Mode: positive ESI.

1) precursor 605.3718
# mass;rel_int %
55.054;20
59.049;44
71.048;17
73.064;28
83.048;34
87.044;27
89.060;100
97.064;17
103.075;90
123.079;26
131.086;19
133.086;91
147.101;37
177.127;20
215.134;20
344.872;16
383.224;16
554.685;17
Tentatively COCCOCCOCCOCCOCCOCCOCCOCCOCCOCCOCCOCCOCCO (C27H56O14, [M+H]+). It comes off at 612 s.
Possible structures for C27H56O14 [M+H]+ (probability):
  COCCOCCOCCOCCOCCOCCOCCOCCOCCOCCOCCOCCOCCO, p=0.50
  COCC(COCC(COCC(COCC(COCC(COCC(COCCO)OC)OC)OC)OC)OC)OC, p=0.10
  other, p=0.40

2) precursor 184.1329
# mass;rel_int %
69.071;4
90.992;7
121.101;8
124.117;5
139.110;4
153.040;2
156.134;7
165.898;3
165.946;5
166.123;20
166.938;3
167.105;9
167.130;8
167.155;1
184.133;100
Main product ions: 167.105 C10H15O2+, 166.123 C10H16NO+, 139.110 C9H15O+, 121.101 C9H13+. Ion C10H18NO2+, likely [M+H]+ of C10H17NO2; structure open. It comes off at 601 s.

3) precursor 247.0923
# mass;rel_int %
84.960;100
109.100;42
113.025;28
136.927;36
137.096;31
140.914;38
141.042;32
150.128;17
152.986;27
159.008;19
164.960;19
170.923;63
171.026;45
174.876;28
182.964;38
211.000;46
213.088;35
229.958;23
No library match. Formula: undetermined. It comes off at 609 s.

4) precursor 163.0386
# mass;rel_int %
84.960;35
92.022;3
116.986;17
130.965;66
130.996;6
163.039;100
Reads as inorganic or metal-containing ion. It comes off at 631 s.

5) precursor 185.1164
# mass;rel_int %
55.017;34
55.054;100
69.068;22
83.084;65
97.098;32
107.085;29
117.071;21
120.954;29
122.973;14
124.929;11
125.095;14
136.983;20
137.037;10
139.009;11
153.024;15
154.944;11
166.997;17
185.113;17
Tentative composition C10H17O3+. The call may need more than this one scan. Much of the strong signal is not assigned to this ion. It comes off at 635 s.

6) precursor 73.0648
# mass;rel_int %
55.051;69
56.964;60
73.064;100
The ion is C4H9O+. This scan alone may not settle the call. It comes off at 604 s.

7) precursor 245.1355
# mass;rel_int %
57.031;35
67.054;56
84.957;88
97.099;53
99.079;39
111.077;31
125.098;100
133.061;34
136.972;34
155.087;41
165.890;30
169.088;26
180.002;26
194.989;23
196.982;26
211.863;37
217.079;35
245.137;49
Tentative composition C12H21O5+. This scan alone may not settle the call. Much of the strong signal is not assigned to this ion. It comes off at 603 s.

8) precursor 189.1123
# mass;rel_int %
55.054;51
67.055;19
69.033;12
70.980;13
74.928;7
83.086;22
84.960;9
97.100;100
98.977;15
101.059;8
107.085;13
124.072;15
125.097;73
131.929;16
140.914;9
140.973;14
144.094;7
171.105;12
Tentative composition C9H17O4+. Another ion of the same compound would help confirm this. It comes off at 637 s.

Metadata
Sample origin: Mus musculus
Instrument: 6545 Q-TOF LC/MS
Treatment: no ARDS, untreated
Health: healthy
Material: bronchoalveolar lavage fluid
Latitude and longitude as deposited: 40.00 N, 83.02 W
Extract: chloroform-methanol-water (1:3:1)
Data set: Untargeted metabolomics of mice BALF (treatment of ARDS with EVs) (POS mode 1E4 1E3)
MassIVE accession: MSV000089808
